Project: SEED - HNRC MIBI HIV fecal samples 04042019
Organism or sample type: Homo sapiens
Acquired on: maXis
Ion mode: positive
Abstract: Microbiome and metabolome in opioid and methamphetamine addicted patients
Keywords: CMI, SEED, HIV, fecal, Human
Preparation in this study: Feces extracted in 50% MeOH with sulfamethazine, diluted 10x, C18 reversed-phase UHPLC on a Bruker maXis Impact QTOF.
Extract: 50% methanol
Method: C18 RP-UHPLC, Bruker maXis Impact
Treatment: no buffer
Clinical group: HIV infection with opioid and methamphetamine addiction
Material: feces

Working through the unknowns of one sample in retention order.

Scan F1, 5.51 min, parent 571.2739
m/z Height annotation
201.051 40 C7H9N2O5+
250.100 16
286.139 100
287.142 23
290.131 25
292.146 30
420.192 10
438.201 37
439.204 10
464.182 12
Result: Composition C34H39N2O6+; not identified further. A better scan would help confirm this.

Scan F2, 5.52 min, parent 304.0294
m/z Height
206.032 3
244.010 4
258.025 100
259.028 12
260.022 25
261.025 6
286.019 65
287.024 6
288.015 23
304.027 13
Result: Neutral losses: H2O to 286.019, CH2O2 to 258.025.

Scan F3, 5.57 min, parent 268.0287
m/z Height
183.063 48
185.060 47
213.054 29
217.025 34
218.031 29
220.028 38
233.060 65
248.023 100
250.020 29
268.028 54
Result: Neutral losses: H2O to 250.020, HF to 248.023, CH4S to 220.028.

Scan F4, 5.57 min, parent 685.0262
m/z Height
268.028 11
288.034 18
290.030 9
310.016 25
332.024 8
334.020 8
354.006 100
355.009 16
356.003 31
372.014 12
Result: C28H18Cl2F6N2NaO6+; most likely C14H9ClF3NO3 as [2M+Na]+. No structure assigned. This ion alone may not settle the call.

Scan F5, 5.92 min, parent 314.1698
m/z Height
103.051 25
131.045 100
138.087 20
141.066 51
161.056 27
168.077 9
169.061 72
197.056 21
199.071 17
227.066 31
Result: Best ion formula, uncertain: C19H24NO3+. A better scan would help confirm this. Some main peaks are unassigned, so the spectrum may be mixed.

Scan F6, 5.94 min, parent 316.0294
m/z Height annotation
167.069 30
168.077 100
201.030 22
202.037 24
222.048 24 C12H10ClFN+
224.003 66
226.000 20
232.010 43
244.009 64
250.018 23
Result: Composition C14H10ClF3NO2+; not identified further. Likely class: Benzoxazines. A better scan would help confirm this.

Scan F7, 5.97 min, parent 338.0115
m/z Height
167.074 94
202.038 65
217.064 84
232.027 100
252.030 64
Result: Tentatively Efavirenz, O=C1Nc2ccc(Cl)cc2C(C#CC2CC2)(C(F)(F)F)O1 (C14H9ClF3NO2, [M+Na]+). Likely class: Benzoxazines. This ion alone may not settle the call.

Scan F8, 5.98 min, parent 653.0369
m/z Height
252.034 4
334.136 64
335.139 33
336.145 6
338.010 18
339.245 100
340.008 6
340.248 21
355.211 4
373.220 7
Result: Composition C28H18Cl2F6N2NaO4+; not identified further. This ion alone may not settle the call. Some main peaks are unassigned, so the spectrum may be mixed.
